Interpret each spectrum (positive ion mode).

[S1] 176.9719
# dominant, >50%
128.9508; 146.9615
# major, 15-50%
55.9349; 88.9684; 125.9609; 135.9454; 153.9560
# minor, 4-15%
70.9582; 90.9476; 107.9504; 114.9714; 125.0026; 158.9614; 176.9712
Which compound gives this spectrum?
Reads as inorganic or metal-containing ion. (p = 0.80). tR 0.1 min.

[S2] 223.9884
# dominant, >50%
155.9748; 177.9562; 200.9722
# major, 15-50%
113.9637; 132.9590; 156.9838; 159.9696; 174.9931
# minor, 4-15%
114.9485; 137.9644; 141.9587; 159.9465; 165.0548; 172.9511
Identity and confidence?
Reads as inorganic or metal-containing ion. (p = 0.80). tR 0.1 min.

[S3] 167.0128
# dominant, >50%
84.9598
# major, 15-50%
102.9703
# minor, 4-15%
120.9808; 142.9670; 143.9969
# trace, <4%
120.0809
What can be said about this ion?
Probably not a sample metabolite as such: calcium adduct ion, CaC5H7N2O2+. (p = 0.86). tR 0.1 min.

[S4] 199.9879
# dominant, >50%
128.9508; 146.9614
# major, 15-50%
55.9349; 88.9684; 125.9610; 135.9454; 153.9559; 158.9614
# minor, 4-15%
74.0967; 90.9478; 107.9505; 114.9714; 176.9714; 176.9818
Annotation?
Reads as inorganic or metal-containing ion. (p = 0.80). tR 0.1 min.

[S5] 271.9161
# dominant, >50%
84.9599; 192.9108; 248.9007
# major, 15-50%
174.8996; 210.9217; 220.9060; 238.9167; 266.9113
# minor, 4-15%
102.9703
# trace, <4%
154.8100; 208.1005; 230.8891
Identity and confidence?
Reads as inorganic or metal-containing ion. (p = 0.80). tR 0.1 min.

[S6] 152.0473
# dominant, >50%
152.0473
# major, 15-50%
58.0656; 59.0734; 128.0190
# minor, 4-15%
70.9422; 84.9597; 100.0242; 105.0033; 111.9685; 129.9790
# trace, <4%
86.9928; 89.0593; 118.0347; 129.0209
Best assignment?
Small ions: 89.0593 C4H9O2+, 58.0656 C3H8N+. tR 0.1 min.

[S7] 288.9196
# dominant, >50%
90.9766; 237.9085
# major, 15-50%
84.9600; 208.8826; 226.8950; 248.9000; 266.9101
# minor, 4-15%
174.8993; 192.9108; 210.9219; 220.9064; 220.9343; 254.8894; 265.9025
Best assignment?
Reads as inorganic or metal-containing ion. (p = 0.80). tR 0.1 min.

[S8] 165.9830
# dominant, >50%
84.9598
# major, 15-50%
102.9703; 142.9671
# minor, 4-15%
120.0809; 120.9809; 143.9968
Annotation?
Reads as inorganic or metal-containing ion. (p = 0.80). tR 0.1 min.

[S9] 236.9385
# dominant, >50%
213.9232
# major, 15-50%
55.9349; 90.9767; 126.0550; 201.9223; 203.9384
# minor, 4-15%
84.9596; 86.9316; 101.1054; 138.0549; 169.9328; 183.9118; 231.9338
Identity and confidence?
Reads as inorganic or metal-containing ion. (p = 0.80). tR 0.1 min.

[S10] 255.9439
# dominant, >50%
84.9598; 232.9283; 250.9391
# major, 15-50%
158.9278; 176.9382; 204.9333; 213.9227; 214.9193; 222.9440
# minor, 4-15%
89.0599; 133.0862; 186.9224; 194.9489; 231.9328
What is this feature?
Reads as inorganic or metal-containing ion. (p = 0.80). tR 0.2 min.

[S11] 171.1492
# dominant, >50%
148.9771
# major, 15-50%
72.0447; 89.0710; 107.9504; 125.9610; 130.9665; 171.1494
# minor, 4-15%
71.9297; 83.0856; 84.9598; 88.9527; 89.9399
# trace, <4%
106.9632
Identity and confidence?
Best ion formula, uncertain: C9H19N2O+. Much of the strong signal is not assigned to this ion. tR 0.2 min.

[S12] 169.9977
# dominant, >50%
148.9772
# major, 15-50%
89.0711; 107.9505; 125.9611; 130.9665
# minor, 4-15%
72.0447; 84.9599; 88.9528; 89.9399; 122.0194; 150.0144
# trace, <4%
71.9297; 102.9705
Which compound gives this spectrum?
Reads as inorganic or metal-containing ion. (p = 0.80). tR 0.2 min.

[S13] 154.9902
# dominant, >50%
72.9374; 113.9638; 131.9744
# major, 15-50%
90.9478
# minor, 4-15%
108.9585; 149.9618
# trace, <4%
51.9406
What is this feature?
Reads as inorganic or metal-containing ion. (p = 0.80). tR 0.2 min.

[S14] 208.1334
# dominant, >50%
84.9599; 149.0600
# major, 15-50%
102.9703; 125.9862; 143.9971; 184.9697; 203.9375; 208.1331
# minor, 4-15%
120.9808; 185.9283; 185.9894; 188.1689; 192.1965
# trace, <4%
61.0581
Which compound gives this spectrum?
Best ion formula, uncertain: C12H18NO2+. Much of the strong signal is not assigned to this ion. tR 0.2 min.

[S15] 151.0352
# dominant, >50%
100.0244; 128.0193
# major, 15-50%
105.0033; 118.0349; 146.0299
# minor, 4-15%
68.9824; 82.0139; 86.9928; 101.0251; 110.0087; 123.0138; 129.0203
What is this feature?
Probably not a sample metabolite as such: magnesium adduct ion, MgC5H7N2O2+. (p = 0.79). tR 0.2 min.

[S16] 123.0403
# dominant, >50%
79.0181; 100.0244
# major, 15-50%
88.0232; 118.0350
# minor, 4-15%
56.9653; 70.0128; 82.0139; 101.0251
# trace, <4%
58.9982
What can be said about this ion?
Probably not a sample metabolite as such: magnesium adduct ion, MgC4H7N2O+. A better scan would help confirm this. (p = 0.85). tR 0.2 min.

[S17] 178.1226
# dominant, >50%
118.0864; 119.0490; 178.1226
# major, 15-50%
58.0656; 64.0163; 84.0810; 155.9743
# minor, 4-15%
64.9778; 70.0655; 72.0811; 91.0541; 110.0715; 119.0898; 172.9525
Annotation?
Ion C11H16NO+, likely [M+H]+ of C11H15NO; structure open. (p = 0.75). tR 0.2 min.
Fragment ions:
58.0656: C3H8N+
70.0655: C4H8N+
72.0811: C4H10N+
84.0810: C5H10N+ (loss of C6H6O)
91.0541: C7H7+ (loss of C4H9NO)
119.0490: C8H7O+ (loss of C3H9N)
178.1226: C11H16NO+ (precursor)

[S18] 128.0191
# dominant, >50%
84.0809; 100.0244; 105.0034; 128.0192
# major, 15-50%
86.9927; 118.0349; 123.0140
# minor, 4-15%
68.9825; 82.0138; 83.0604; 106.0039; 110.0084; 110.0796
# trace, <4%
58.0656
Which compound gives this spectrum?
Probably not a sample metabolite as such: magnesium adduct ion, MgC3H6NO3+. (p = 0.73). tR 0.2 min.

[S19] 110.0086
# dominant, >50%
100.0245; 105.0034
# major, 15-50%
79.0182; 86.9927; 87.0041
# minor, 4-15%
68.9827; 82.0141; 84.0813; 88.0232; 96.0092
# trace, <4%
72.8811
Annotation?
Probably not a sample metabolite as such: magnesium adduct ion, MgC3H4NO2+. (p = 0.88). tR 0.2 min.

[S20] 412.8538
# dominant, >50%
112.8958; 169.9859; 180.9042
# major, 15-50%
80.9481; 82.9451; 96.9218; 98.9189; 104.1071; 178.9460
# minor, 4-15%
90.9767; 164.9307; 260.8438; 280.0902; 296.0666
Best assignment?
Reads as inorganic or metal-containing ion. (p = 0.65). tR 0.3 min.

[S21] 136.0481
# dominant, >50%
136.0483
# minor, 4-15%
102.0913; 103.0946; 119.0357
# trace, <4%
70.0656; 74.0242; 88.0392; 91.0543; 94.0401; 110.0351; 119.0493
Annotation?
Best ion formula, uncertain: C4H7N3NaO+. This ion alone may not settle the call. tR 0.3 min.

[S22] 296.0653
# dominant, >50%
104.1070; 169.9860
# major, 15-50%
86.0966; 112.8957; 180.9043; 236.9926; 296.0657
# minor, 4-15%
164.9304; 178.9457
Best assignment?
[M+K]+ of C8H20NO6P, probably Glycero-3-phosphocholine, C[N+](C)(C)CCOP(=O)([O-])OCC(O)CO. (p = 0.77). tR 0.3 min.
Possible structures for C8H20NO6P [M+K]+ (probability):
Glycero-3-phosphocholine, C[N+](C)(C)CCOP(=O)([O-])OCC(O)CO 0.77
none of these 0.23
Fragment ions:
86.0966: C5H12N+
104.1070: C5H14NO+ choline
236.9926: C5H11KO6P+ (piece *CCOP(=O)([O-])OCC(O)CO)
296.0657: C8H20KNO6P+ (precursor)

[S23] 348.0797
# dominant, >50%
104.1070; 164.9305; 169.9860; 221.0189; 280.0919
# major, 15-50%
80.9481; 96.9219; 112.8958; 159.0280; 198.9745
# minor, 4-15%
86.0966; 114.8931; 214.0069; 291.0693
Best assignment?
Small ions: 104.1070 C5H14NO+, 86.0966 C5H12N+. tR 0.3 min.

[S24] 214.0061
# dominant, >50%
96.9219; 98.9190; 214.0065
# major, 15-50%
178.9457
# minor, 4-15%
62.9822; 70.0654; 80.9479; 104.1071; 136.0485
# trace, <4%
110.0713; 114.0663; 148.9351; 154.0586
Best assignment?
Unknown. tR 0.3 min.

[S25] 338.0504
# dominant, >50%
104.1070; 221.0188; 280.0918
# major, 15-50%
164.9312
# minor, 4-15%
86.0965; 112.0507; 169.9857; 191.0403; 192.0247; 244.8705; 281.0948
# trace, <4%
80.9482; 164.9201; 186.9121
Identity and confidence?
Small ions: 104.1070 C5H14NO+, 86.0965 C5H12N+. tR 0.3 min.

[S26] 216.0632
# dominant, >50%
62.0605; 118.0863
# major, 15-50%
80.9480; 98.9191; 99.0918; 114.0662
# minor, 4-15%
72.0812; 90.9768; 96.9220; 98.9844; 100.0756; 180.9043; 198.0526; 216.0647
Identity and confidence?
Ion C5H15NO6P+, likely [M+H]+ of C5H14NO6P; structure open. (p = 0.76). tR 0.3 min.
Possible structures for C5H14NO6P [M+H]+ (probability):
CC(NCCOP(=O)(O)O)C(O)O 0.14
O=P(O)(O)OCCNCC(O)CO 0.06
glycerol-3-phosphoethanolamine, NCCOP(=O)(O)OCC(O)CO 0.04
none of these 0.76
Fragment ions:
62.0605: C2H8NO+
72.0812: C4H10N+
98.9844: H4O4P+
100.0756: C5H10NO+
118.0863: C5H12NO2+ (loss of H3PO4)
198.0526: C5H13NO5P+ (loss of H2O)
216.0647: C5H15NO6P+ (precursor)

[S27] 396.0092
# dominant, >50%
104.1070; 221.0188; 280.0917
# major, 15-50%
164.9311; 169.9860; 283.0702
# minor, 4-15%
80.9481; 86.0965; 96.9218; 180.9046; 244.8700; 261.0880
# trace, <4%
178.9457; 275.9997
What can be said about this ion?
Small ions: 104.1070 C5H14NO+, 86.0965 C5H12N+. tR 0.3 min.

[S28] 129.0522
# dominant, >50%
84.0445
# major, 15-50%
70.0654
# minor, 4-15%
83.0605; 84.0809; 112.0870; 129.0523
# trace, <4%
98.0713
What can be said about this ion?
Small ions: 84.0445 C4H6NO+. tR 0.3 min.

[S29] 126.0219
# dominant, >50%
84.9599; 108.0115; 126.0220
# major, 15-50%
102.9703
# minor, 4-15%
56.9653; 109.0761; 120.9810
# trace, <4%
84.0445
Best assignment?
C2H7NO3S, seen as [M+H]+; assigned to Taurine, NCCS(=O)(=O)O. tR 0.3 min.
